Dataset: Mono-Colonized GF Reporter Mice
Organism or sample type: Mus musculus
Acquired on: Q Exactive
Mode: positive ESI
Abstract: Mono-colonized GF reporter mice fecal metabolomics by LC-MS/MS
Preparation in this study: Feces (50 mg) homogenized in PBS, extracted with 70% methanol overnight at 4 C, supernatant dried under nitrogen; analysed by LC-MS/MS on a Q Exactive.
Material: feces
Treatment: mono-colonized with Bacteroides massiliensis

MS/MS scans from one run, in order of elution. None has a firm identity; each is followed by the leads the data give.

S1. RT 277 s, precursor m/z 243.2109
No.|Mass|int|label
1|243.211|659|C18H27+ precursor
2|226.180|999|
3|180.175|275|
4|169.086|258|
5|163.149|210|C12H19+ (C6H8 lost)
6|161.133|168|C12H17+ (C6H10 lost)
7|149.133|162|C11H17+ (C7H10 lost)
8|147.117|131|C11H15+ (C7H12 lost)
9|145.102|126|C11H13+ (C7H14 lost)
10|135.118|171|C10H15+
11|123.081|238|
12|121.102|295|
13|109.102|167|C8H13+
14|107.086|167|C8H11+
15|106.951|137|
16|97.101|126|C7H13+
17|97.065|198|
18|95.086|235|C7H11+
19|93.070|153|C7H9+
20|83.086|140|C6H11+
21|81.070|236|C6H9+
22|69.070|147|C5H9+
Annotation: Tentative composition C18H27+. This ion alone may not settle the call. Confidence 0.90.

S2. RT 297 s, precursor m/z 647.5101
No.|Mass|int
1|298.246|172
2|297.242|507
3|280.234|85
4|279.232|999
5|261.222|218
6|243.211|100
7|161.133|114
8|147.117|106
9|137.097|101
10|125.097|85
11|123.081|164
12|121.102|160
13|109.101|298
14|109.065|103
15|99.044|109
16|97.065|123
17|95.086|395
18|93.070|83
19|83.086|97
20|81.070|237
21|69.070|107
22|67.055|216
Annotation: Ranked ion formulas (unconfirmed): C36H71O9+ 0.86. Top candidate: [M+H]+ of C36H70O9. Under C36H71O9+: main product ions: 297.242 C18H33O3+, 279.232 C18H31O2+, 261.222 C18H29O+, 243.211 C18H27+, 161.133 C12H17+, 147.117 C11H15+, 137.097 C9H13O+, 125.097 C8H13O+, 109.101 C8H13+, 109.065 C7H9O+, 99.044 C5H7O2+, 97.065 C6H9O+, 95.086 C7H11+, 93.070 C7H9+, 83.086 C6H11+, 81.070 C6H9+, 69.070 C5H9+, 67.055 C5H7+. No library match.

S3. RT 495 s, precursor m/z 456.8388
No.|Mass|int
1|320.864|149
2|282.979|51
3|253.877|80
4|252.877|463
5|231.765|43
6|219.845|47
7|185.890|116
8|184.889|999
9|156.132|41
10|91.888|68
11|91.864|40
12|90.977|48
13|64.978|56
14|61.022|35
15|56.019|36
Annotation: Likely inorganic or metal-containing ion. Confidence 0.80.
